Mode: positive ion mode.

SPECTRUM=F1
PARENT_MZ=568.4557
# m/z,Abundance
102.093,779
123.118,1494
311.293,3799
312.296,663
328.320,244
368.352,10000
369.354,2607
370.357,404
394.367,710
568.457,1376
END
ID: Ion C33H62NO6+, likely [M+H]+ of C33H61NO6; structure open. This scan alone may not settle the call. Estimated probability 0.82. Elutes at 440 s.
Chance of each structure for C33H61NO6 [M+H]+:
CCCCCCCCCCCCCCCCCC(=O)OCCN1C(C)(C)CC(OC(=O)CCC(=O)O)CC1(C)C (in silico): 18%
other: 82%
Peak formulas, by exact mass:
123.118: C9H15+
368.352: C23H46NO2+
394.367: C25H48NO2+
568.457: C33H62NO6+ (precursor)

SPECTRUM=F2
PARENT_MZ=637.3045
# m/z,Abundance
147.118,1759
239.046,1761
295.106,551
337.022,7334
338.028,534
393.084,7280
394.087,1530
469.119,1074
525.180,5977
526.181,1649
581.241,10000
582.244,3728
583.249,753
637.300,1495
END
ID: Tentative composition C33H51O8P2+. Elutes at 453 s.

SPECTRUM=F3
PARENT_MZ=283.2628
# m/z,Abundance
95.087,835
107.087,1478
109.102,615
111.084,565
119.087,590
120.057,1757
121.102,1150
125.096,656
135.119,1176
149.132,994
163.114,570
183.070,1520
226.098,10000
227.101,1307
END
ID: Tentative composition C18H35O2+. Some main peaks are unassigned, so the spectrum may be mixed. Elutes at 468 s.

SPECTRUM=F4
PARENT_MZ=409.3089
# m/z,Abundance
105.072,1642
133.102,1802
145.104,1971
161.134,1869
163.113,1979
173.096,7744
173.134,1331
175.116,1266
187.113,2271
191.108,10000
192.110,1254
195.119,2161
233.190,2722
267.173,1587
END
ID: Tentative composition C28H41O2+. Estimated probability 0.79. Elutes at 441 s.
Peak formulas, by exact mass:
133.102: C10H13+
161.134: C12H17+
163.113: C11H15O+
173.096: C12H13O+
173.134: C13H17+
187.113: C13H15O+
191.108: C12H15O2+
195.119: C15H15+
233.190: C16H25O+

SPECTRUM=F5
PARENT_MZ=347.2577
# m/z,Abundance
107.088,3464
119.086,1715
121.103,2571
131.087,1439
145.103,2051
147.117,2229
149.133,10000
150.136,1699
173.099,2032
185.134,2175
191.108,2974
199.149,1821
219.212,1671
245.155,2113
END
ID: Ion C22H35O3+, likely [M+H]+ of C22H34O3; structure open. Estimated probability 0.75. Elutes at 467 s.
Chance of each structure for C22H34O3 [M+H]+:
Volemolide, COC12CCC3(C)C(CCC3C(C)C=CC(C)C(C)C)C1=CC(=O)O2: 35%
COC(=O)C1=CC(=O)CCC2(C)C1CCC2C(C)C=CC(C)C(C)C: 5%
Demethylincisterol A4, CCC(C=CC(C)C1CCC2C3=CC(=O)OC3(O)CCC21C)C(C)C: 3%
other: 57%
Peak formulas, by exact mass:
119.086: C9H11+
121.103: C9H13+
147.117: C11H15+
149.133: C11H17+
185.134: C14H17+
191.108: C12H15O2+
199.149: C15H19+
219.212: C16H27+
245.155: C16H21O2+

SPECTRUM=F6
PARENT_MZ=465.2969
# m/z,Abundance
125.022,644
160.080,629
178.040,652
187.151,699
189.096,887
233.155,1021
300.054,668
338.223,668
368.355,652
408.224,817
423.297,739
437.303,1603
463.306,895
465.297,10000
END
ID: Tentative composition C28H42NaO4+. This ion alone may not settle the call. Elutes at 460 s.

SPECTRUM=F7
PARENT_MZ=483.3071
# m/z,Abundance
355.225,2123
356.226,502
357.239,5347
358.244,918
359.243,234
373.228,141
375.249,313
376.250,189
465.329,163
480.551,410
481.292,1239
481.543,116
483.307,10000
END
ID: Tentative composition C28H44NaO5+. This scan alone may not settle the call. Elutes at 446 s.

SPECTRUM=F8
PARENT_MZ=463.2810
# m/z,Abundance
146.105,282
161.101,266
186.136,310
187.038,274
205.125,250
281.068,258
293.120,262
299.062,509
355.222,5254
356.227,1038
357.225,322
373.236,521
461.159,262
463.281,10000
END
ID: Tentative composition C28H40NaO4+. This scan alone may not settle the call. Elutes at 464 s.

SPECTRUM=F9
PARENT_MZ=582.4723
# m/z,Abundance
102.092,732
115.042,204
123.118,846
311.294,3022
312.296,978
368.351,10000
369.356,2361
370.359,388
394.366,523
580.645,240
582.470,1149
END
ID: Composition C34H64NO6+; not identified further. This scan alone may not settle the call. Elutes at 470 s.

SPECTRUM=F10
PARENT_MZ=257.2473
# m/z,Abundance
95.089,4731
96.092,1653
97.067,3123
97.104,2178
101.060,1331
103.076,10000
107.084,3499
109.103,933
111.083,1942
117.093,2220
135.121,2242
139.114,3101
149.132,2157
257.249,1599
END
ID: Composition C16H33O2+; not identified further. This scan alone may not settle the call. Some main peaks are unassigned, so the spectrum may be mixed. Elutes at 461 s.

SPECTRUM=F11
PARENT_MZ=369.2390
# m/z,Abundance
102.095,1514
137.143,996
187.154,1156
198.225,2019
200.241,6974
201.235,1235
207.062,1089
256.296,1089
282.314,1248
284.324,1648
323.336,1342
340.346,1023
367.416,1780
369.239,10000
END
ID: Composition C22H34NaO3+; not identified further. This ion alone may not settle the call. Elutes at 467 s.

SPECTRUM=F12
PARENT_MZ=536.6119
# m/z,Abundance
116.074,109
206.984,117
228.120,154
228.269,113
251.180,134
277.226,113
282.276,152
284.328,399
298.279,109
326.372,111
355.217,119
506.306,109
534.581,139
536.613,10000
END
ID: Tentative composition C37H78N+. Elutes at 456 s.

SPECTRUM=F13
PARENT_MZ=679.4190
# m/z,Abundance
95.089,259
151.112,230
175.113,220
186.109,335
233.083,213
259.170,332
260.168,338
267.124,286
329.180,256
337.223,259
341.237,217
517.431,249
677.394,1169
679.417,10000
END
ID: Tentative composition C39H60NaO8+. This scan alone may not settle the call. Elutes at 447 s.

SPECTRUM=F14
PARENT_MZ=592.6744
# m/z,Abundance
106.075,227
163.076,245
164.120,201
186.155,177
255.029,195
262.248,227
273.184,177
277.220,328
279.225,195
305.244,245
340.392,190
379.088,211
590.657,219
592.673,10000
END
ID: Composition C41H86N+; not identified further. This scan alone may not settle the call. Elutes at 459 s.

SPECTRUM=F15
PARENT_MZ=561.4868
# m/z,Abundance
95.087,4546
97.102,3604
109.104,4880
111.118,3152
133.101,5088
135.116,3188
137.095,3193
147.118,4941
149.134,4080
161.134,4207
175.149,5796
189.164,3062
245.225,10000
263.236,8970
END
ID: Composition C36H65O4+; not identified further. Estimated probability 1.00. Elutes at 445 s.
Peak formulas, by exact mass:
97.102: C7H13+
133.101: C10H13+
147.118: C11H15+
149.134: C11H17+
161.134: C12H17+
175.149: C13H19+
189.164: C14H21+
263.236: C18H31O+

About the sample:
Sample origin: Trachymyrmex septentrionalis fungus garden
Acquired on: maXis
This injection: extract: dichloromethane:methanol 2:1; material: fungus garden; method: C18 reversed phase, ESI positive, maXis Q-TOF
Dataset: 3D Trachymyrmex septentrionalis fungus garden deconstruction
